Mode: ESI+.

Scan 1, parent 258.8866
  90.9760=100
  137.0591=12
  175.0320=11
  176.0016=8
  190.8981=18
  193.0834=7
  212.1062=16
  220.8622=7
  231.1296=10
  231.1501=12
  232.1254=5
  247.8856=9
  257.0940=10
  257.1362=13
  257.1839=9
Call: Likely inorganic or metal-containing ion. A better scan would help confirm this. Estimated probability 0.58. Eluted at 13.6 min.

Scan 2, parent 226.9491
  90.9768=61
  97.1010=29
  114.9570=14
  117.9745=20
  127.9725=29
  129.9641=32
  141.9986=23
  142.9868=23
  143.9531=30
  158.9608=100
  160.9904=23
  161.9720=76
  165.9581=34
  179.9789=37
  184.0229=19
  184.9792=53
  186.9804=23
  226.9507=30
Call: Likely inorganic or metal-containing ion. A better scan would help confirm this. Estimated probability 0.70. Eluted at 13.0 min.

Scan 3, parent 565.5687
  82.0268=5
  128.9829=4
  158.9653=6
  164.9196=3
  164.9800=3
  173.0781=3
  184.8880=4
  193.1887=3
  200.9408=3
  226.9513=7
  267.0535=3
  281.2920=11 C18H37N2+
  282.2771=62 C18H36NO+
  283.2798=14
  299.2702=3
  299.3065=25 C18H39N2O+
  300.3073=5
  309.3282=10 C20H41N2+
  310.2733=10 C19H36NO2+
  310.3108=75 C20H40NO+
  311.3136=12
  312.3180=3
  314.8734=3
  327.1142=3
  327.3313=7
  328.3401=6
  350.8178=3
  392.9814=4
  395.0134=3
  450.8363=3
  481.5220=3
  482.9571=3
  494.2258=3
  518.3307=4
  562.4963=3
  565.5692=100 precursor
Call: Tentatively N-[2-(hexadecanoylamino)ethyl]octadecanamide, CCCCCCCCCCCCCCCCCC(=O)NCCNC(=O)CCCCCCCCCCCCCCC or a related isomer (C36H72N2O2, [M+H]+). A better scan would help confirm this. Estimated probability 0.69. Eluted at 13.5 min.
Chance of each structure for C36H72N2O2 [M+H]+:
  N-[2-(hexadecanoylamino)ethyl]octadecanamide, CCCCCCCCCCCCCCCCCC(=O)NCCNC(=O)CCCCCCCCCCCCCCC: 0.69
  other: 0.31

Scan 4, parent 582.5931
  216.9243=4
  226.9489=6
  281.2926=21 C18H37N2+
  282.2786=71 C18H36NO+
  283.2788=17
  299.2561=3
  299.3047=30 C18H39N2O+
  300.3102=10
  308.8907=4
  537.5358=100 C34H69N2O2+
  538.4515=3
  538.5380=24
  538.7036=4
  539.5348=4
Call: Likely N-[2-(hexadecanoylamino)ethyl]octadecanamide, CCCCCCCCCCCCCCCCCC(=O)NCCNC(=O)CCCCCCCCCCCCCCC or a close isomer (C36H72N2O2, [M+NH4]+). Estimated probability 0.72. Eluted at 14.5 min.
Chance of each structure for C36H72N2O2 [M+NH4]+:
  N-[2-(hexadecanoylamino)ethyl]octadecanamide, CCCCCCCCCCCCCCCCCC(=O)NCCNC(=O)CCCCCCCCCCCCCCC: 0.72
  other: 0.28

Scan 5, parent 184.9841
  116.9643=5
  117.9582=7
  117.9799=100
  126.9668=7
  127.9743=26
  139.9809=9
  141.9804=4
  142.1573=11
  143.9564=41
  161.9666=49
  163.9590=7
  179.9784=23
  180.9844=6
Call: Likely inorganic or metal-containing ion. Estimated probability 0.80. Eluted at 13.2 min.

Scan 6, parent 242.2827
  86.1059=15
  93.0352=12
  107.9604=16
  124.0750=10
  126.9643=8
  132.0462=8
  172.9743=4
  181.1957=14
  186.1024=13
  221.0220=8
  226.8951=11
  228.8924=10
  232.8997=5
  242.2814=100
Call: Ion formula probably C16H36N+. A better scan would help confirm this. Some main peaks are unassigned, so the spectrum may be mixed. Eluted at 14.3 min.

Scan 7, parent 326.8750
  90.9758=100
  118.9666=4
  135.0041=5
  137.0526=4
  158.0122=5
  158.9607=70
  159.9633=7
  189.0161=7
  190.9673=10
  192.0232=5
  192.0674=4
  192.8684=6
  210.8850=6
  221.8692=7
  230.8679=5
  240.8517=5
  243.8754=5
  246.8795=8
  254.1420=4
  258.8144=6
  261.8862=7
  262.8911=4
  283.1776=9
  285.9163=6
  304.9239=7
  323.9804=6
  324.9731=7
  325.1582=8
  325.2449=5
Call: Likely inorganic or metal-containing ion. A better scan would help confirm this. Estimated probability 0.68. Eluted at 14.3 min.

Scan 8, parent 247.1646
  80.9469=21
  102.0917=9
  124.0860=100 C6H10N3+
  124.1175=5
  134.9731=9
  157.0911=6
  162.9065=6
  189.1089=5
  206.1300=5
  240.8711=9
  247.1678=24 precursor
Call: Ion formula probably C12H19N6+. A better scan would help confirm this. Estimated probability 0.86. Eluted at 13.7 min.

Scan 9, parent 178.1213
  119.0478=13 C8H7O+
  136.0891=5
  137.0669=7
  153.9317=5
  178.1213=100 precursor
Call: Composition C11H16NO+; not identified further. A better scan would help confirm this. Estimated probability 0.93. Eluted at 12.9 min.

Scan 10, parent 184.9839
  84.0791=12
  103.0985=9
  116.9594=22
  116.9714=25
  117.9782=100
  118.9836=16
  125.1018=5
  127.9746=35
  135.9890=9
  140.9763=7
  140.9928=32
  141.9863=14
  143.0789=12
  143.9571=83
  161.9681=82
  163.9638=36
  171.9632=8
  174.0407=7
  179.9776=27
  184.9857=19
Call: Likely inorganic or metal-containing ion. Estimated probability 0.80. Eluted at 13.8 min.

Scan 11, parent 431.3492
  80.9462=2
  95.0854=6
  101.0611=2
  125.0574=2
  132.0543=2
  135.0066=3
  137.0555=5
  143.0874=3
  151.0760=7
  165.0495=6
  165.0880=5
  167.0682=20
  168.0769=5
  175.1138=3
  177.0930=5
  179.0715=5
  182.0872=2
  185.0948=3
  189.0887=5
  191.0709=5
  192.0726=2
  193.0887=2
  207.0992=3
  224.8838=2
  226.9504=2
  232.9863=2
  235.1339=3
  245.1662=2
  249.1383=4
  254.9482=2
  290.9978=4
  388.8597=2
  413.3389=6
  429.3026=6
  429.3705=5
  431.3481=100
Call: Ion formula probably C28H47O3+. A better scan would help confirm this. Eluted at 12.9 min.

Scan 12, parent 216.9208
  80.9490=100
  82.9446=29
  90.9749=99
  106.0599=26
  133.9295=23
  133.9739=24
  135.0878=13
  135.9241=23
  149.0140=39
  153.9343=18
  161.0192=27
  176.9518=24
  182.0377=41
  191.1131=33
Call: Likely inorganic or metal-containing ion. A better scan would help confirm this. Estimated probability 0.78. Eluted at 13.6 min.

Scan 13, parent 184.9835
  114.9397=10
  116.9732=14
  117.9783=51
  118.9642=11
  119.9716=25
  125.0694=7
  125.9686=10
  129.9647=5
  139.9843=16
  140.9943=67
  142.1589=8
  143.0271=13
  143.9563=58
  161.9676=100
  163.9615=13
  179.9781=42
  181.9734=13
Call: Likely inorganic or metal-containing ion. Estimated probability 0.80. Eluted at 14.3 min.

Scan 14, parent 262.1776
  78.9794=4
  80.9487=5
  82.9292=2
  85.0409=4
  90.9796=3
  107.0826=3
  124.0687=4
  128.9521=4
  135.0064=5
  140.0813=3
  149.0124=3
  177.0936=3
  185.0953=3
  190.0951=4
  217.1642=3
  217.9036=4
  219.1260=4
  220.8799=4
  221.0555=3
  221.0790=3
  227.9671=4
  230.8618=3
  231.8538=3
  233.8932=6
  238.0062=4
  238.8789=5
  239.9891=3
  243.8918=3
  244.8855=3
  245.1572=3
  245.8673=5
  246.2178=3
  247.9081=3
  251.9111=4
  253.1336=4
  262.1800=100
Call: Ion formula probably C16H24NO2+. A better scan would help confirm this. Eluted at 12.9 min.

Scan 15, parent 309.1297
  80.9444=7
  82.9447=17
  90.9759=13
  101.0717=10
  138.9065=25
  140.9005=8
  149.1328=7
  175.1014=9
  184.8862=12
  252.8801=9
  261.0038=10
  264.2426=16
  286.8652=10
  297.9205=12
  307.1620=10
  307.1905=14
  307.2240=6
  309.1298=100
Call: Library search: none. Formula: undetermined. Eluted at 13.3 min.

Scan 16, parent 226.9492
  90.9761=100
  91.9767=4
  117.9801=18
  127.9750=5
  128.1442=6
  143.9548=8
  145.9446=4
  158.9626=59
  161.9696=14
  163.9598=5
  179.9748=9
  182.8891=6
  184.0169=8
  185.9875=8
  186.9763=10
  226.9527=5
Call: Likely inorganic or metal-containing ion. Estimated probability 0.80. Eluted at 13.6 min.

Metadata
Instrument: maXis
Run type: blank
Method: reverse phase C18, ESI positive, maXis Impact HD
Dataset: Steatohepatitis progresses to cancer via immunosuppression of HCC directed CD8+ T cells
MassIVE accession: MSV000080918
